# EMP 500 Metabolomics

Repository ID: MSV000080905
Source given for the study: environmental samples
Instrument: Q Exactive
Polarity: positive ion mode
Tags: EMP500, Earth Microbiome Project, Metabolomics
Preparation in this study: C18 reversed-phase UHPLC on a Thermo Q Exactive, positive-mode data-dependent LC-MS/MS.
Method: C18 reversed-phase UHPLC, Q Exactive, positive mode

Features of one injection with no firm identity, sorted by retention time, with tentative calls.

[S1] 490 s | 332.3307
58.066	18	C3H8N+
80.948	64
90.977	11
91.054	58	C7H7+
216.923	4
240.269	32	C16H34N+ (C7H8 lost)
332.331	100	C23H42N+ (precursor)
[M]+ of C23H42N: Benzyl-dimethyl-tetradecylammonium, CCCCCCCCCCCCCC[N+](C)(C)Cc1ccccc1, or an isomer much like it. Class: Benzene and substituted derivatives.
Possible structures for C23H42N [M]+ (probability): 99% Benzyl-dimethyl-tetradecylammonium, CCCCCCCCCCCCCC[N+](C)(C)Cc1ccccc1; 1% not listed

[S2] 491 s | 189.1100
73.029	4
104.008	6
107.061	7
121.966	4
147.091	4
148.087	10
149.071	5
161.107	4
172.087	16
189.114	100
By mass alone: 107.061 C6H7N2+.

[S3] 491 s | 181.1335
59.061	22	C2H7N2+
82.065	15	C5H8N+ (C5H9NO lost)
97.076	18	C5H9N2+ (C5H8O lost)
121.076	15	C7H9N2+ (C3H8O lost)
123.091	23	C7H11N2+ (C3H6O lost)
138.103	26
139.097	15
139.123	25	C8H15N2+ (C2H2O lost)
140.991	36
181.133	100	C10H17N2O+ (precursor)
Ion formula probably C10H17N2O+.

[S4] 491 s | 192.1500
109.076	15	C6H9N2+ (C5H9N lost)
133.065	10
148.087	9	C8H10N3+ (C3H8 lost)
150.102	20	C8H12N3+ (C3H6 lost)
151.087	9
151.123	14	C9H15N2+ (C2H3N lost)
175.086	10
175.123	13	C11H15N2+ (NH3 lost)
176.082	11
192.150	100	C11H18N3+ (precursor)
Ion formula probably C11H18N3+. This ion alone may not settle the call.

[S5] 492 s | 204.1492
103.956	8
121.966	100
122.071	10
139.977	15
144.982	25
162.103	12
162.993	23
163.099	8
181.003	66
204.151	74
Precursor loses C3H6 to 162.103.

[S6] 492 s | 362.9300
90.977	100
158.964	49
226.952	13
Probably not a sample metabolite as such: salt cluster ion, C2H9O10SNa6+.

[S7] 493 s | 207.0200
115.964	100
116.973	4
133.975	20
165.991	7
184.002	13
Reads as inorganic or metal-containing ion. A better scan would help confirm this.

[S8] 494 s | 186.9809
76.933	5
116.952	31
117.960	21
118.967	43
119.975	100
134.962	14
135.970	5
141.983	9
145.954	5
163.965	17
Reads as inorganic or metal-containing ion.

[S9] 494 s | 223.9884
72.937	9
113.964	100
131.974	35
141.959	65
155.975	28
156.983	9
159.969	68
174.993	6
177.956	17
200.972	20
Reads as inorganic or metal-containing ion.

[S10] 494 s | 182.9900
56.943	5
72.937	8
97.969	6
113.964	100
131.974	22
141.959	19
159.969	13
Reads as inorganic or metal-containing ion.

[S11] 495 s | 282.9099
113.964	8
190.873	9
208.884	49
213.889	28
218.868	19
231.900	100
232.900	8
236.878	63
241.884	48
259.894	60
Reads as inorganic or metal-containing ion.

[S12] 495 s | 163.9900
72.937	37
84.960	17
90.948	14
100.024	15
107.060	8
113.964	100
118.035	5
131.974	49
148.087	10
Reads as inorganic or metal-containing ion.

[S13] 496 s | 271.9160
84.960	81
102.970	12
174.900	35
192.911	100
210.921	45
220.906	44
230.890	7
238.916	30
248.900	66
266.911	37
Reads as inorganic or metal-containing ion.

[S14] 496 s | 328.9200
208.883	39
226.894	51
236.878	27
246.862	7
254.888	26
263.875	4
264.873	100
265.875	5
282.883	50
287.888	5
Reads as inorganic or metal-containing ion.

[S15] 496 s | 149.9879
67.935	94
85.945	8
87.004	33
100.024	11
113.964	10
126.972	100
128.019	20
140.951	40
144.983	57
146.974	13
Reads as inorganic or metal-containing ion.
